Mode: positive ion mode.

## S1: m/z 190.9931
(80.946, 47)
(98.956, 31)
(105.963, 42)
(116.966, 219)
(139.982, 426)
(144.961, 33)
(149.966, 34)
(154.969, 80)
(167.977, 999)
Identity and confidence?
Likely inorganic or metal-containing ion. Estimated probability 0.80. Elutes at 202 s.

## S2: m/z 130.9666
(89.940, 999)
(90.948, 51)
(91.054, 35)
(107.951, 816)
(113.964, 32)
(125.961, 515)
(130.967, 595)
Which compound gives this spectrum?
Likely inorganic or metal-containing ion. Estimated probability 0.80. Elutes at 212 s.

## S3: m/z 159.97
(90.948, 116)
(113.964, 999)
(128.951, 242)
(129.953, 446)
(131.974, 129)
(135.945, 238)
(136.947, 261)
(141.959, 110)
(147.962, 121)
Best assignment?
Likely inorganic or metal-containing ion. Estimated probability 0.80. Elutes at 195 s.

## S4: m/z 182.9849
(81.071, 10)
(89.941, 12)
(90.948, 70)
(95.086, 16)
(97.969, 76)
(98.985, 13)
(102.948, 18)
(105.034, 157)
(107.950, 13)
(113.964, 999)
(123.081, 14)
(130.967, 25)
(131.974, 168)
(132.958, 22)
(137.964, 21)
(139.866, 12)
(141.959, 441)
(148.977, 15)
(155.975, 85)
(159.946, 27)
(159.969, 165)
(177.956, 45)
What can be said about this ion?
Likely inorganic or metal-containing ion. Estimated probability 0.80. Elutes at 192 s.

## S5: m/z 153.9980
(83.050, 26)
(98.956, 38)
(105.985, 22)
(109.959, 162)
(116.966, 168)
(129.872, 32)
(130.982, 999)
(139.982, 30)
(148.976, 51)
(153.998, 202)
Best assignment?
Likely inorganic or metal-containing ion. Estimated probability 0.80. Elutes at 221 s.

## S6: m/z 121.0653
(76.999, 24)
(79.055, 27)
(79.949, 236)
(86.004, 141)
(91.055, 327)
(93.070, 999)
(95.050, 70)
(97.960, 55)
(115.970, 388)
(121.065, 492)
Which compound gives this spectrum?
By mass alone: 93.070 C7H9+, 91.055 C7H7+. Possible markers: 91.055 (benzyl or tropylium). Elutes at 227 s.

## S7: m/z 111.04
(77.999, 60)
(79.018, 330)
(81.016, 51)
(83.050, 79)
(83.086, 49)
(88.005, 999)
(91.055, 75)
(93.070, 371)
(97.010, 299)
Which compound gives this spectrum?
Not annotated. Elutes at 189 s.

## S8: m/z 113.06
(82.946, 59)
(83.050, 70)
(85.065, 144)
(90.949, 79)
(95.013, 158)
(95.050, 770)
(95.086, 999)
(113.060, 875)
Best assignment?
Not annotated. Elutes at 187 s.

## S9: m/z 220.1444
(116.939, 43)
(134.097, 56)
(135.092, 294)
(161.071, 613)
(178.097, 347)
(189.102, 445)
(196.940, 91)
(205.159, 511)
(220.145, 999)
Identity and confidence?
Not annotated. Elutes at 223 s.

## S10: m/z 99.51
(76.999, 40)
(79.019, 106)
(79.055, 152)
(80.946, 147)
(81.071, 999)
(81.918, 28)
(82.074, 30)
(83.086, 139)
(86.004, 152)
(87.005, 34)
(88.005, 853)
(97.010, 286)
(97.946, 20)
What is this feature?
No confident match or formula. Elutes at 208 s.

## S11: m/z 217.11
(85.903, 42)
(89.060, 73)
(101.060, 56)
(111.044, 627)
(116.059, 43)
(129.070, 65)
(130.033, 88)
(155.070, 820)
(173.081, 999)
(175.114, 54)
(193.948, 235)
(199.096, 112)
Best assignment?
No confident match or formula. Elutes at 199 s.

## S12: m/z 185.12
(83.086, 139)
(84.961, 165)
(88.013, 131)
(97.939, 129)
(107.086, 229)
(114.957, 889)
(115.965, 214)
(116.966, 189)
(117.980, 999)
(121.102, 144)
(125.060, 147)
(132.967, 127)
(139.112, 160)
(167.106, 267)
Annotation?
Likely inorganic or metal-containing ion. This scan alone may not settle the call. Estimated probability 0.77. Elutes at 216 s.

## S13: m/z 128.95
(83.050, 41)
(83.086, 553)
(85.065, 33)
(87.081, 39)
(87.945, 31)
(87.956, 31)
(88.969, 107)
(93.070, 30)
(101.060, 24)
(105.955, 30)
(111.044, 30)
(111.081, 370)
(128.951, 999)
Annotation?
Not annotated. Elutes at 194 s.

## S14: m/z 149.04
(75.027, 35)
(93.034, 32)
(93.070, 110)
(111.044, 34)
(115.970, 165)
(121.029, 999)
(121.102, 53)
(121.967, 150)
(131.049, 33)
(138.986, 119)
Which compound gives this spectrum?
No annotation. Elutes at 210 s.

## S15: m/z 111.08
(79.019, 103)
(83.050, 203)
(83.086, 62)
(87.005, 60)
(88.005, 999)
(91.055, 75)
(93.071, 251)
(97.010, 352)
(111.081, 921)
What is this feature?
By mass alone: 93.071 C7H9+, 83.086 C6H11+. Elutes at 196 s.

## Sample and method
Mass spectrometer: Q Exactive
Run details: method: Q Exactive; material: mixture of 137 standard compounds; run type: standard; dose: 10 nM
Data set: 137 Standarts QE No Background
Keywords: Calibration Curve, 137 Standards
